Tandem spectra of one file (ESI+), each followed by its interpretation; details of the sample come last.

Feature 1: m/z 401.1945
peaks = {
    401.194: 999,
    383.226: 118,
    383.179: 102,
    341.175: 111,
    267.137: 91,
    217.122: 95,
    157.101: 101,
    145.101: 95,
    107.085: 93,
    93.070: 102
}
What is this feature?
Composition C23H29O6+; not identified further. This scan alone may not settle the call. Retention 5.5 min.
Annotated peaks: m/z 401.194 precursor | m/z 341.175 C21H25O4+ | m/z 267.137 C18H19O2+ | m/z 217.122 C14H17O2+ | m/z 157.101 C12H13+ | m/z 145.101 C11H13+ | m/z 107.085 C8H11+ | m/z 93.070 C7H9+

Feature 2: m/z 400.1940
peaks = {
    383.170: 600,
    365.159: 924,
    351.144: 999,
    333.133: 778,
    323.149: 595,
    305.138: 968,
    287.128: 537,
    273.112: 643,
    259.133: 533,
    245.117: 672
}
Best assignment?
Unassigned. Retention 5.0 min.

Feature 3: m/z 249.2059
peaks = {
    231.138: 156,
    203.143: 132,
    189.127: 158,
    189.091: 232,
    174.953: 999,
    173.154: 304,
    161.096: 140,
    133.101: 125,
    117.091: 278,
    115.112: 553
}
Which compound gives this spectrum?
Ion formula probably C13H29O4+. This scan alone may not settle the call. Retention 5.2 min.

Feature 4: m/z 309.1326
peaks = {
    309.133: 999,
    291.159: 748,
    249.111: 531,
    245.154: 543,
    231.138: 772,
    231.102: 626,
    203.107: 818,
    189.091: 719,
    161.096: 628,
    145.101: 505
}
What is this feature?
Likely formula C16H20O6 ([M+H]+, ion C16H21O6+). Retention 4.8 min.
Annotated peaks: m/z 309.133 precursor | m/z 231.138 C15H19O2+ | m/z 231.102 C14H15O3+ | m/z 203.107 C13H15O2+ | m/z 189.091 C12H13O2+ | m/z 161.096 C11H13O+ | m/z 145.101 C11H13+

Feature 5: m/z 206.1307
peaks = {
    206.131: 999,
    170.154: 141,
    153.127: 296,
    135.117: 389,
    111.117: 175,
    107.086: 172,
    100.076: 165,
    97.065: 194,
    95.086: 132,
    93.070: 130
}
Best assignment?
Ion formula probably C10H21ClNO+. Retention 5.3 min.
Annotated peaks: m/z 206.131 precursor | m/z 170.154 C10H20NO+ | m/z 111.117 C8H15+ | m/z 107.086 C8H11+ | m/z 100.076 C5H10NO+ | m/z 97.065 C6H9O+ | m/z 95.086 C7H11+ | m/z 93.070 C7H9+

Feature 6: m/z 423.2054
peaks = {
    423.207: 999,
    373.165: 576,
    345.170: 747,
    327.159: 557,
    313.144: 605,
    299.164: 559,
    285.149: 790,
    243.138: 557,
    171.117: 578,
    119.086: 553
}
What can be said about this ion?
Likely calcium adduct ion: CaC18H38NO5Cl+. Retention 5.2 min.

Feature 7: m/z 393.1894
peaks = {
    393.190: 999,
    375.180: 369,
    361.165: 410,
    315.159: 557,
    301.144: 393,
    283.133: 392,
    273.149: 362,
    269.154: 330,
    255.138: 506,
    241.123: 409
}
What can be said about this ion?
Likely formula C21H28O7 ([M+H]+, ion C21H29O7+). Retention 5.4 min.
Annotated peaks: m/z 393.190 precursor | m/z 375.180 C21H27O6+ | m/z 361.165 C20H25O6+ | m/z 315.159 C19H23O4+ | m/z 301.144 C18H21O4+ | m/z 283.133 C18H19O3+ | m/z 273.149 C17H21O3+ | m/z 269.154 C18H21O2+ | m/z 255.138 C17H19O2+ | m/z 241.123 C16H17O2+

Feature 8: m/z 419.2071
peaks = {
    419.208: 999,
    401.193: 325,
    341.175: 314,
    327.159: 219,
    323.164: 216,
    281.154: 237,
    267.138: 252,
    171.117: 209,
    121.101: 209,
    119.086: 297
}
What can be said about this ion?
Composition C23H31O7+; not identified further. Retention 5.3 min.
Annotated peaks: m/z 419.208 precursor | m/z 341.175 C21H25O4+ | m/z 327.159 C20H23O4+ | m/z 323.164 C21H23O3+ | m/z 281.154 C19H21O2+ | m/z 267.138 C18H19O2+ | m/z 171.117 C13H15+ | m/z 121.101 C9H13+ | m/z 119.086 C9H11+

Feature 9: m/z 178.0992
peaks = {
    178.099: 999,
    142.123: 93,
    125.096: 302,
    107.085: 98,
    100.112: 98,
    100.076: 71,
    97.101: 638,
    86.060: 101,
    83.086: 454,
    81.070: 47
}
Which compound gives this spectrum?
[M+H]+ of C8H16ClNO; best candidate, uncertain: 8-chlorooctanamide, NC(=O)CCCCCCCCl. Retention 4.5 min.
Annotated peaks: m/z 178.099 precursor | m/z 142.123 C8H16NO+ | m/z 100.112 C6H14N+ | m/z 100.076 C5H10NO+ | m/z 97.101 C7H13+ | m/z 86.060 C4H8NO+ | m/z 83.086 C6H11+ | m/z 81.070 C6H9+
Candidates for C8H16ClNO [M+H]+, with the chance of each: 64% 8-chlorooctanamide, NC(=O)CCCCCCCCl | 36% something else

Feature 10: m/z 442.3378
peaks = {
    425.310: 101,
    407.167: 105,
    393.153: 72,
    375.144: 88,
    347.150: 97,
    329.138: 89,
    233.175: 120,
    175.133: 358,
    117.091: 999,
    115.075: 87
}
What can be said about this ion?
[M+NH4]+ of C21H44O8; a weak lead is PPG (7), CC(O)COC(C)COC(C)COC(C)COC(C)COC(C)COC(C)CO or something close to it. This scan alone may not settle the call. Retention 4.6 min.
Annotated peaks: m/z 425.310 C21H45O8+ | m/z 233.175 C12H25O4+ | m/z 175.133 C9H19O3+ | m/z 117.091 C6H13O2+ | m/z 115.075 C6H11O2+
Candidates for C21H44O8 [M+NH4]+, with the chance of each: 13% PPG (7), CC(O)COC(C)COC(C)COC(C)COC(C)COC(C)COC(C)CO | 87% something else

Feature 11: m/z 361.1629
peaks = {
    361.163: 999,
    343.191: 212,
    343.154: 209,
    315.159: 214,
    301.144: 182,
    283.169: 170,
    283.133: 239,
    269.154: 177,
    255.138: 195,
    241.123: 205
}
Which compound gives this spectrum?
Likely formula C20H24O6 ([M+H]+, ion C20H25O6+). Retention 5.1 min.
Annotated peaks: m/z 361.163 precursor | m/z 343.154 C20H23O5+ | m/z 315.159 C19H23O4+ | m/z 301.144 C18H21O4+ | m/z 283.169 C19H23O2+ | m/z 283.133 C18H19O3+ | m/z 269.154 C18H21O2+ | m/z 255.138 C17H19O2+ | m/z 241.123 C16H17O2+

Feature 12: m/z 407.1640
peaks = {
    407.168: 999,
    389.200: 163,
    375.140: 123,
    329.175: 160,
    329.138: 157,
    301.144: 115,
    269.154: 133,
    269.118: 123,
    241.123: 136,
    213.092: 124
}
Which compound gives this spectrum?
Likely calcium adduct ion: CaC16H32N2O5Cl+. Retention 5.0 min.

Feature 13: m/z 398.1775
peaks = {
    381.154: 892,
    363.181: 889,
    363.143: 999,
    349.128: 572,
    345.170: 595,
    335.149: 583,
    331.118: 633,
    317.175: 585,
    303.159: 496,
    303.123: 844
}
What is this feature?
Unassigned. Retention 4.5 min.

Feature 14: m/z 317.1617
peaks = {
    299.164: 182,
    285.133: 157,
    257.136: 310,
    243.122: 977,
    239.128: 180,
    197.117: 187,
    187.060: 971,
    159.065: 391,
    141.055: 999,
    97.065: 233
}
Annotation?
Small ions: 159.065 C7H11O4+, 141.055 C7H9O3+, 97.065 C6H9O+. Retention 5.1 min.

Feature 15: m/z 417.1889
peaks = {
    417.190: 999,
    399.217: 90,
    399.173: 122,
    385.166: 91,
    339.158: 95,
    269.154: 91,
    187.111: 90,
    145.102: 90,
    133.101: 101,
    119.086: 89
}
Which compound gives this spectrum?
Ion formula probably C21H30NaO7+. Retention 5.1 min.
Annotated peaks: m/z 417.190 precursor | m/z 339.158 C21H23O4+ | m/z 269.154 C18H21O2+ | m/z 187.111 C13H15O+ | m/z 145.102 C11H13+ | m/z 133.101 C10H13+ | m/z 119.086 C9H11+

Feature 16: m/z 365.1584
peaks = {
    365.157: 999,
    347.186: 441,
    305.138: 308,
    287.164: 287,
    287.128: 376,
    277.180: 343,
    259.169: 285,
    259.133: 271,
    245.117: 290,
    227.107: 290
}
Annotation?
Ion formula probably C19H25O7+. This scan alone may not settle the call. Retention 4.9 min.
Annotated peaks: m/z 365.157 precursor | m/z 305.138 C17H21O5+ | m/z 287.164 C18H23O3+ | m/z 287.128 C17H19O4+ | m/z 277.180 C17H25O3+ | m/z 259.169 C17H23O2+ | m/z 259.133 C16H19O3+ | m/z 245.117 C15H17O3+ | m/z 227.107 C15H15O2+

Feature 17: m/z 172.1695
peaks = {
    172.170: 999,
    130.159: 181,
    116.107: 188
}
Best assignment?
Likely formula C10H21NO ([M+H]+, ion C10H22NO+). Retention 5.3 min.
Annotated peaks: m/z 172.170 precursor | m/z 130.159 C8H20N+ | m/z 116.107 C6H14NO+
Candidates for C10H21NO [M+H]+, with the chance of each: 39% N,N-Dibutylacetamide, CCCCN(CCCC)C(C)=O | 61% something else

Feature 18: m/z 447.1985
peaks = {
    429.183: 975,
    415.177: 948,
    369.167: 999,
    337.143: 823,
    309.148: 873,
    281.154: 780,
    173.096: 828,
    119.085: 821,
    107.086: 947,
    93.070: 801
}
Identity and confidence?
Ion formula probably C22H32NaO8+. Retention 5.1 min.
Annotated peaks: m/z 369.167 C20H26NaO5+ | m/z 337.143 C21H21O4+ | m/z 309.148 C20H21O3+ | m/z 281.154 C19H21O2+ | m/z 173.096 C12H13O+ | m/z 119.085 C9H11+ | m/z 107.086 C8H11+ | m/z 93.070 C7H9+

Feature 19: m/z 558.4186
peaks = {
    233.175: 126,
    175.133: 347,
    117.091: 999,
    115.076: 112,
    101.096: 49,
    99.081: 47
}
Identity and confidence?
[M+NH4]+ of C27H56O10; best candidate, uncertain: PPG (9), CC(O)COC(C)COC(C)COC(C)COC(C)COC(C)COC(C)COC(C)COC(C)CO. Retention 5.3 min.
Annotated peaks: m/z 233.175 C12H25O4+ | m/z 175.133 C9H19O3+ | m/z 117.091 C6H13O2+ | m/z 115.076 C6H11O2+ | m/z 101.096 C6H13O+ | m/z 99.081 C6H11O+
Candidates for C27H56O10 [M+NH4]+, with the chance of each: 65% PPG (9), CC(O)COC(C)COC(C)COC(C)COC(C)COC(C)COC(C)COC(C)COC(C)CO | 35% something else

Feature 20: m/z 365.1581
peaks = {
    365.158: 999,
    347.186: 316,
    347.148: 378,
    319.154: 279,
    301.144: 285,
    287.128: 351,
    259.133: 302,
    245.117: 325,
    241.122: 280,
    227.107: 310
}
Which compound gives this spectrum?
Likely formula C19H24O7 ([M+H]+, ion C19H25O7+). This scan alone may not settle the call. Retention 4.6 min.
Annotated peaks: m/z 365.158 precursor | m/z 347.148 C19H23O6+ | m/z 319.154 C18H23O5+ | m/z 301.144 C18H21O4+ | m/z 287.128 C17H19O4+ | m/z 259.133 C16H19O3+ | m/z 245.117 C15H17O3+ | m/z 241.122 C16H17O2+ | m/z 227.107 C15H15O2+

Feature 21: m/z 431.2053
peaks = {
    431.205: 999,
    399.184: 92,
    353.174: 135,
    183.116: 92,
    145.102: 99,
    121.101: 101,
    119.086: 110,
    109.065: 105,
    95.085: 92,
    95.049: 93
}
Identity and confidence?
Ion formula probably C24H31O7+. This scan alone may not settle the call. Retention 5.3 min.
Annotated peaks: m/z 431.205 precursor | m/z 353.174 C22H25O4+ | m/z 183.116 C14H15+ | m/z 145.102 C11H13+ | m/z 121.101 C9H13+ | m/z 119.086 C9H11+ | m/z 109.065 C7H9O+ | m/z 95.085 C7H11+ | m/z 95.049 C6H7O+
Candidates for C24H30O7 [M+H]+, with the chance of each: 22% COC(=O)C1CC23OC2C(=O)CCC3(C)C23OC2CC2(C)C(CCC24CCC(=O)O4)C13 | 6% COC(=O)C1C(O)C2=CC(=O)CCC2(C)C23OC2CC2(C)C(CCC24CCC(=O)O4)C13 | 5% COC(=O)C1CC2=COC(=O)CCC2(C)C23OC2CC2(C)C(CCC24CCC(=O)O4)C13 | 3% CC1OC2OC(=O)C3(C)CC4=C(CO)C5=C(CCC4(C)C(C1=O)C23)C(C)(C)OC(=O)C5 | 64% something else

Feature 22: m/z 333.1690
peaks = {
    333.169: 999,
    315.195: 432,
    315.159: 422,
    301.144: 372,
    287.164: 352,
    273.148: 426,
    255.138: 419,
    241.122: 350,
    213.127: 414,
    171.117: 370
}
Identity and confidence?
Composition C19H25O5+; not identified further. Retention 5.4 min.
Annotated peaks: m/z 333.169 precursor | m/z 315.159 C19H23O4+ | m/z 301.144 C18H21O4+ | m/z 287.164 C18H23O3+ | m/z 273.148 C17H21O3+ | m/z 255.138 C17H19O2+ | m/z 241.122 C16H17O2+ | m/z 213.127 C15H17O+ | m/z 171.117 C13H15+

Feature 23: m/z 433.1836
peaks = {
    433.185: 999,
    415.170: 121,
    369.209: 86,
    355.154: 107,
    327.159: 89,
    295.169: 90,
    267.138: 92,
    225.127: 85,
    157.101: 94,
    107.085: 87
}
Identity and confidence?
Ion formula probably C21H30NaO8+. Retention 4.7 min.
Annotated peaks: m/z 433.185 precursor | m/z 355.154 C21H23O5+ | m/z 327.159 C20H23O4+ | m/z 295.169 C20H23O2+ | m/z 267.138 C18H19O2+ | m/z 225.127 C16H17O+ | m/z 157.101 C12H13+ | m/z 107.085 C8H11+

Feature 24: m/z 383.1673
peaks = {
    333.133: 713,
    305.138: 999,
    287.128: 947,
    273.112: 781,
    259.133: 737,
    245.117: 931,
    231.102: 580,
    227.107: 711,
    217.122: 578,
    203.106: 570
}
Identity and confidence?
Ion formula probably C17H28NaO8+. This ion alone may not settle the call. Retention 4.5 min.
Annotated peaks: m/z 305.138 C17H21O5+ | m/z 287.128 C17H19O4+ | m/z 273.112 C16H17O4+ | m/z 259.133 C16H19O3+ | m/z 245.117 C15H17O3+ | m/z 231.102 C14H15O3+ | m/z 227.107 C15H15O2+ | m/z 217.122 C14H17O2+ | m/z 203.106 C13H15O2+

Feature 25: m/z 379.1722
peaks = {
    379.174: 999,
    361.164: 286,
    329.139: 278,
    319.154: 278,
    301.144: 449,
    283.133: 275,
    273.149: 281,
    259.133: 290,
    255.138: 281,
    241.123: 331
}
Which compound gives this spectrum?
Likely calcium adduct ion: CaC15H33NO5S+. Retention 5.0 min.

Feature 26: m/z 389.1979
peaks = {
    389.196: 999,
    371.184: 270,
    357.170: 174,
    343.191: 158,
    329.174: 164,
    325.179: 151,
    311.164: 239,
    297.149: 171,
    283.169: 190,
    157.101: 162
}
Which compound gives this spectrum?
Ion formula probably C22H29O6+. This scan alone may not settle the call. Retention 5.3 min.
Annotated peaks: m/z 389.196 precursor | m/z 357.170 C21H25O5+ | m/z 343.191 C21H27O4+ | m/z 329.174 C20H25O4+ | m/z 325.179 C21H25O3+ | m/z 311.164 C20H23O3+ | m/z 297.149 C19H21O3+ | m/z 283.169 C19H23O2+ | m/z 157.101 C12H13+

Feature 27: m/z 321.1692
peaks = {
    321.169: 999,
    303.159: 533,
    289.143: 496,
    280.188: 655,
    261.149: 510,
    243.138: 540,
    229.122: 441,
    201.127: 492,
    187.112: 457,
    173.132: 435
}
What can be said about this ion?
Likely formula C18H24O5 ([M+H]+, ion C18H25O5+). Retention 5.4 min.
Annotated peaks: m/z 321.169 precursor | m/z 303.159 C18H23O4+ | m/z 289.143 C17H21O4+ | m/z 261.149 C16H21O3+ | m/z 243.138 C16H19O2+ | m/z 229.122 C15H17O2+ | m/z 201.127 C14H17O+ | m/z 187.112 C13H15O+ | m/z 173.132 C13H17+

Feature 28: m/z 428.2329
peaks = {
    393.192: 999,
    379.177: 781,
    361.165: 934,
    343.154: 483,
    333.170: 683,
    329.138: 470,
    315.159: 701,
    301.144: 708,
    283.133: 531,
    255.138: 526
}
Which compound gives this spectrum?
No annotation. Retention 5.3 min.

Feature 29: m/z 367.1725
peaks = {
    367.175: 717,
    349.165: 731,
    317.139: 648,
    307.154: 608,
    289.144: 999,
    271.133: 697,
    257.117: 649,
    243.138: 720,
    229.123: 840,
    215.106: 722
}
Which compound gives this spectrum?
Ion formula probably C19H27O7+. Retention 4.7 min.
Annotated peaks: m/z 367.175 precursor | m/z 349.165 C19H25O6+ | m/z 317.139 C18H21O5+ | m/z 307.154 C17H23O5+ | m/z 289.144 C17H21O4+ | m/z 271.133 C17H19O3+ | m/z 257.117 C16H17O3+ | m/z 243.138 C16H19O2+ | m/z 229.123 C15H17O2+ | m/z 215.106 C14H15O2+

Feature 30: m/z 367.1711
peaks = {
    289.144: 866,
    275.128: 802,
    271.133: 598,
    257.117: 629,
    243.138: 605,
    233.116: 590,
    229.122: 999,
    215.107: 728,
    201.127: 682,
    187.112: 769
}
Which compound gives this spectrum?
Likely calcium adduct ion: CaC14H33NO5S+. Retention 5.3 min.

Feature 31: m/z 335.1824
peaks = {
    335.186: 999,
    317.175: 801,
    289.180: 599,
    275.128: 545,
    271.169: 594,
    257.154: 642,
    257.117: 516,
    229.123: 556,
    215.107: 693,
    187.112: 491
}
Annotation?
Likely calcium adduct ion: CaC14H33NO3S+. Retention 5.2 min.

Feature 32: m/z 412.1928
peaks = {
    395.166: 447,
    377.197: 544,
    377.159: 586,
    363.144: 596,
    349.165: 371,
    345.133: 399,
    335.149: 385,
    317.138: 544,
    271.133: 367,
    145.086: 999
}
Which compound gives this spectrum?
Precursor loses NH3 to 395.166. Small ions: 145.086 C7H13O3+. Retention 5.0 min.

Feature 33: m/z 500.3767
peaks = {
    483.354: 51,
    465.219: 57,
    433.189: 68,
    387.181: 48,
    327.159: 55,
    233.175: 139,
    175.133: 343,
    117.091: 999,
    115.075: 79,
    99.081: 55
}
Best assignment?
Likely PPG (8), CC(O)COC(C)COC(C)COC(C)COC(C)COC(C)COC(C)COC(C)CO or a close isomer (C24H50O9, [M+NH4]+). Retention 5.0 min.
Annotated peaks: m/z 483.354 C24H51O9+ | m/z 233.175 C12H25O4+ | m/z 175.133 C9H19O3+ | m/z 117.091 C6H13O2+ | m/z 115.075 C6H11O2+ | m/z 99.081 C6H11O+
Candidates for C24H50O9 [M+NH4]+, with the chance of each: 21% PPG (8), CC(O)COC(C)COC(C)COC(C)COC(C)COC(C)COC(C)COC(C)CO | 79% something else

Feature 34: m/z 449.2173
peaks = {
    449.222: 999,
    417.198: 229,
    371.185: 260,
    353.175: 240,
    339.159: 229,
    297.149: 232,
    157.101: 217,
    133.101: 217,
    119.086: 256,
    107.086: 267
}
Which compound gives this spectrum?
Likely formula C24H32O8 ([M+H]+, ion C24H33O8+). Retention 5.4 min.
Annotated peaks: m/z 449.222 precursor | m/z 371.185 C22H27O5+ | m/z 353.175 C22H25O4+ | m/z 339.159 C21H23O4+ | m/z 297.149 C19H21O3+ | m/z 157.101 C12H13+ | m/z 133.101 C10H13+ | m/z 119.086 C9H11+ | m/z 107.086 C8H11+

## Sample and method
Source given for the study: environmental samples
Mass spectrometer: Q Exactive
Study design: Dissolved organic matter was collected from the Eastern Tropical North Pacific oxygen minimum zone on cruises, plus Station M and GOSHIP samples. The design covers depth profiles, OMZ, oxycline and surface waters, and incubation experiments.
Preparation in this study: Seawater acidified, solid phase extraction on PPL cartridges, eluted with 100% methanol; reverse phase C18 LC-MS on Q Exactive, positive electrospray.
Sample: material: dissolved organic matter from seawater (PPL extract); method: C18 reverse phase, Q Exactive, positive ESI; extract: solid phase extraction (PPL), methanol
Project: Lab ETNP 2017 and 2018
